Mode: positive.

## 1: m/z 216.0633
- Large (> 33 %): 62.0605 [C2H8NO+]	72.0811 [C4H10N+]	70.0655 [C4H8N+]	90.0551 [C3H8NO2+]	84.0810 [C5H10N+]	156.0405
- Medium (8–33 %): 118.0862 [C5H12NO2+ (loss of H3PO4)]	98.9842 [H4O4P+]	158.0813	84.9598
Assignment: [M+H]+ of C5H14NO6P, probably glycerol-3-phosphoethanolamine, NCCOP(=O)(O)OCC(O)CO. Estimated probability 0.87. tR 0.3 min.
Ranked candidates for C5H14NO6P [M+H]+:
glycerol-3-phosphoethanolamine, NCCOP(=O)(O)OCC(O)CO, p=0.87
not listed, p=0.13

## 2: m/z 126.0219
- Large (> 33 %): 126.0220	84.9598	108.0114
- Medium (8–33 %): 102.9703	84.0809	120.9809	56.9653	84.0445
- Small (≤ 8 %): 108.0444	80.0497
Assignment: Taurine, NCCS(=O)(=O)O; C2H7NO3S, [M+H]+. No standard was run. tR 0.3 min.

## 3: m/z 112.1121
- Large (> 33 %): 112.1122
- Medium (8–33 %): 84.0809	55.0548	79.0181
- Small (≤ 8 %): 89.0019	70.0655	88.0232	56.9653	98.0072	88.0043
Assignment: Ion formula C7H14N+; adduct and structure open. Possibly formed in the source. tR 0.2 min.

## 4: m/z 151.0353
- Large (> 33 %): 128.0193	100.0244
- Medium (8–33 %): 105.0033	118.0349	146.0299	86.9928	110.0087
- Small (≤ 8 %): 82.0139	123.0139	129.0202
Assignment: Reads as magnesium adduct ion (MgC5H7N2O2+). Estimated probability 0.79. tR 0.2 min.

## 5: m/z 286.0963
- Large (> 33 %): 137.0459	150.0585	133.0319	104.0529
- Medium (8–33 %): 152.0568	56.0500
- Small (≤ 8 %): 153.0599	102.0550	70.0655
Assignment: Low-mass fragments fit 137.0459 C5H5N4O+, 102.0550 C4H8NO2+, 70.0655 C4H8N+, 56.0500 C3H6N+. Formula: undetermined. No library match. tR 0.3 min.

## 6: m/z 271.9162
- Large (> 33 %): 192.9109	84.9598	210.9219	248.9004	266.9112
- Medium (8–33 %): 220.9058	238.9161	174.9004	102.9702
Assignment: Likely inorganic or metal-containing ion. Estimated probability 0.80. tR 0.1 min.

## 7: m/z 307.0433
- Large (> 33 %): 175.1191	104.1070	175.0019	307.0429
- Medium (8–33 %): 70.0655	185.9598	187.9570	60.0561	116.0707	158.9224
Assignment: Neutral losses: C5H8O4 to 175.0019. Low-mass fragments fit 116.0707 C5H10NO2+, 104.1070 C5H14NO+, 70.0655 C4H8N+. Formula: undetermined. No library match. tR 0.3 min.

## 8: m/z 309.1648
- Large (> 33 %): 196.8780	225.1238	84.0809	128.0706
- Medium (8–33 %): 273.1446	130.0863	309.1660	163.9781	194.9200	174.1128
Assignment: Best ion formula, uncertain: C12H25N2O7+. Some main peaks are unassigned, so the spectrum may be mixed. tR 0.2 min.

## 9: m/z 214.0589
- Large (> 33 %): 90.0550 [C3H8NO2+]	70.0655 [C4H8N+]	214.0589 [precursor]
- Medium (8–33 %): 110.0713 [C5H8N3+]	156.0423 [C5H11KNO2+ (loss of CH2N2O)]	126.0216	196.0481 [C6H11KN3O2+ (loss of H2O)]	84.0808 [C5H10N+]	156.0765 [C6H10N3O2+ (loss of H3KO)]	95.0604 [C5H7N2+]
Assignment: Best ion formula, uncertain: C6H13KN3O3+. A better scan would help confirm this. Estimated probability 0.74. tR 0.3 min.
Ranked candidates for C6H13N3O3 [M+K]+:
Citrulline, NC(=O)NCCCC(N)C(=O)O, p=0.18
not listed, p=0.82

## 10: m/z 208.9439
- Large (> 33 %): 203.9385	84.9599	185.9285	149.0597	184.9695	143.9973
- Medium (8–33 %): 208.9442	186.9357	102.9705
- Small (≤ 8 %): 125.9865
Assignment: Likely inorganic or metal-containing ion. Estimated probability 0.80. tR 0.1 min.

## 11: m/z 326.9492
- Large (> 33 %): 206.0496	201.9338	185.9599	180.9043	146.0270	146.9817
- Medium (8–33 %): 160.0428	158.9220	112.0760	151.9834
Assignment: Likely inorganic or metal-containing ion. A better scan would help confirm this. Estimated probability 0.69. tR 0.3 min.

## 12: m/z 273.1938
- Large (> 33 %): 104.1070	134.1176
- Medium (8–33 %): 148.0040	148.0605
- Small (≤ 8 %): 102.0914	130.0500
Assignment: Low-mass fragments fit 134.1176 C6H16NO2+, 104.1070 C5H14NO+, 102.0914 C5H12NO+. Formula: undetermined. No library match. tR 0.3 min.

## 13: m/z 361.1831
- Large (> 33 %): 136.0619 [C5H6N5+]	361.1831 [precursor]
- Medium (8–33 %): 158.0926 [C6H12N3O2+]	70.0655 [C4H8N+]	175.1191 [C6H15N4O2+]	97.0285 [C5H5O2+]	215.1147 [C8H15N4O3+]	116.0707 [C5H10NO2+]	112.0870 [C5H10N3+]
- Small (≤ 8 %): 100.0506 [C3H6N3O+]
Assignment: Best ion formula, uncertain: C13H25N6O6+. Estimated probability 0.69. tR 0.3 min.

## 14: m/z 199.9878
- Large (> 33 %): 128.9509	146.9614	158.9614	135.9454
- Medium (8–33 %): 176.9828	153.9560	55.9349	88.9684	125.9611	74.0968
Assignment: Likely inorganic or metal-containing ion. Estimated probability 0.80. tR 0.1 min.

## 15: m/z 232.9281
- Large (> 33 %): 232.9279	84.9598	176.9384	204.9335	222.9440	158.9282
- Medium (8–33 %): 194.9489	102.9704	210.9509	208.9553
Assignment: Likely inorganic or metal-containing ion. Estimated probability 0.80. tR 0.2 min.

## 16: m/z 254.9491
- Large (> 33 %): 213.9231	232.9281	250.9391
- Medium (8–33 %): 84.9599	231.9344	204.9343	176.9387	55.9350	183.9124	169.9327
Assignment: Likely inorganic or metal-containing ion. Estimated probability 0.80. tR 0.2 min.

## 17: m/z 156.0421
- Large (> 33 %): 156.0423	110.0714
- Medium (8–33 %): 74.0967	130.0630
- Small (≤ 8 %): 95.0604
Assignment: Likely inorganic or metal-containing ion. A better scan would help confirm this. Estimated probability 0.78. tR 0.2 min.

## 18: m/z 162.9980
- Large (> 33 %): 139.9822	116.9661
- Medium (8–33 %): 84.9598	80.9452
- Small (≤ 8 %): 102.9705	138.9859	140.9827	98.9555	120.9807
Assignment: Likely inorganic or metal-containing ion. A better scan would help confirm this. Estimated probability 0.78. tR 0.1 min.

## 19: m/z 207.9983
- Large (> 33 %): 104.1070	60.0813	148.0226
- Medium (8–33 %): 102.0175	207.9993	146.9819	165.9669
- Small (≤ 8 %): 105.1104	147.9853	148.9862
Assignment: Formula: undetermined. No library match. tR 0.3 min.

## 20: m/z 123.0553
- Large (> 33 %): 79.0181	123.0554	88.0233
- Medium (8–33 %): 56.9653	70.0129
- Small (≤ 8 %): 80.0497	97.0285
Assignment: Likely formula C6H6N2O ([M+H]+, ion C6H7N2O+). tR 0.1 min.

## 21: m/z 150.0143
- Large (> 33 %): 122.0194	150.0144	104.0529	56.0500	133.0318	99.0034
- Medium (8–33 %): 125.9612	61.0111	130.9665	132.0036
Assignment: Neutral losses: H2O to 132.0036, CO to 122.0194. Formula: undetermined. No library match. tR 0.2 min.

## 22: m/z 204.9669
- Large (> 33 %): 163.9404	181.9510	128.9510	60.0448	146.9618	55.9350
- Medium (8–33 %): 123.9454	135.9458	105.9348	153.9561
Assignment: Likely inorganic or metal-containing ion. Estimated probability 0.80. tR 0.2 min.

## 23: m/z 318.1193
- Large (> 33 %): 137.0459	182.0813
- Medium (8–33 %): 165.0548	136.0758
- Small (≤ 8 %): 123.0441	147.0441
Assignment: Candidate ion formulas, none certain: C14H24NO3S2+ (97% of fragment height). If right, neutral C14H23NO3S2, [M+H]+. Assuming C14H24NO3S2+: main product ions: 182.0813 C9H12NO3+, 165.0548 C9H9O3+, 147.0441 C9H7O2+, 137.0459 C5H13S2+, 136.0758 C8H10NO+, 123.0441 C7H7O2+. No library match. tR 0.3 min.

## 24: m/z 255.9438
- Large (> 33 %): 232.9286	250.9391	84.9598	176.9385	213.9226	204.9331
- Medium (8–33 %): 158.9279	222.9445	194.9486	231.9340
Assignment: Likely inorganic or metal-containing ion. Estimated probability 0.80. tR 0.2 min.

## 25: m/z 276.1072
- Large (> 33 %): 102.0914 [C5H12NO+]	276.1075 [precursor]
- Medium (8–33 %): 84.0445 [C4H6NO+]	148.0605 [C5H10NO4+]	130.0500 [C5H8NO3+]	246.0972 [C10H16NO6+ (loss of CH2O)]	112.9998	60.0812 [C3H10N+]	84.0809 [C5H10N+]	150.0584
Assignment: Best ion formula, uncertain: C11H18NO7+. This ion alone may not settle the call. Estimated probability 0.73. tR 0.3 min.

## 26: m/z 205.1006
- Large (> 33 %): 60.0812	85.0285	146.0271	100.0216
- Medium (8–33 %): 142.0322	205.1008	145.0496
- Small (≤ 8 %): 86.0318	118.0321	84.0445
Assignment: Neutral losses: C3H9N to 146.0271. Candidate ion formulas, none certain: C8H17N2O2S+ (86% of fragment height). If right, neutral C8H16N2O2S, [M+H]+. Assuming C8H17N2O2S+: assigned ions: 146.0271 C5H8NO2S+, 142.0322 C6H8NOS+, 118.0321 C4H8NOS+, 100.0216 C4H6NS+, 85.0285 C4H5O2+, 84.0445 C4H6NO+, 60.0812 C3H10N+. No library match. tR 0.4 min.

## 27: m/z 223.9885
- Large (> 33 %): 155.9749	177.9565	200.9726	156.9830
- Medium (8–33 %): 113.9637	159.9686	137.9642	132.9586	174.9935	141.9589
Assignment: Likely inorganic or metal-containing ion. Estimated probability 0.80. tR 0.1 min.

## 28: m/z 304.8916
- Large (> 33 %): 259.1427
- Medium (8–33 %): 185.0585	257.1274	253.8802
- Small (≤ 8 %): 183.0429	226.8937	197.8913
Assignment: Likely inorganic or metal-containing ion. A better scan would help confirm this. Estimated probability 0.63. tR 0.2 min.

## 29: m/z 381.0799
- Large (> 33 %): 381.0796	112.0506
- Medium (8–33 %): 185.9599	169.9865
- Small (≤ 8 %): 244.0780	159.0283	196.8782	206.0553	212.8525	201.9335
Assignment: Low-mass fragments fit 112.0506 C4H6N3O+. Formula: undetermined. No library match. tR 0.3 min.

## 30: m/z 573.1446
- Large (> 33 %): 136.0620 [C5H6N5+]
- Medium (8–33 %): 97.0285 [C5H5O2+]	112.0506 [C4H6N3O+]	348.0708
Assignment: [M+H]+ of C19H25N8O11P; a weak lead is Nc1ccn(C2OC(CO)C(O)C2OP(=O)(O)OCC2OC(n3cnc4c(N)ncnc43)C(O)C2O)c(=O)n1 or something close to it. Likely class: Pyrimidine nucleotides. Estimated probability 0.53. tR 0.4 min.
Ranked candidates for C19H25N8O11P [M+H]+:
Nc1ccn(C2OC(COP(=O)(O)OC3C(CO)OC(n4cnc5c(N)ncnc54)C3O)C(O)C2O)c(=O)n1, p=0.30
Nc1ccn(C2OC(CO)C(O)C2OP(=O)(O)OCC2OC(n3cnc4c(N)ncnc43)C(O)C2O)c(=O)n1, p=0.14
CpA, Nc1ccn(C2OC(CO)C(OP(=O)(O)OCC3OC(n4cnc5c(N)ncnc54)C(O)C3O)C2O)c(=O)n1, p=0.12
Nc1ccn(C2OC(COP(=O)(O)OC3C(O)C(CO)OC3n3cnc4c(N)ncnc43)C(O)C2O)c(=O)n1, p=0.07
not listed, p=0.37
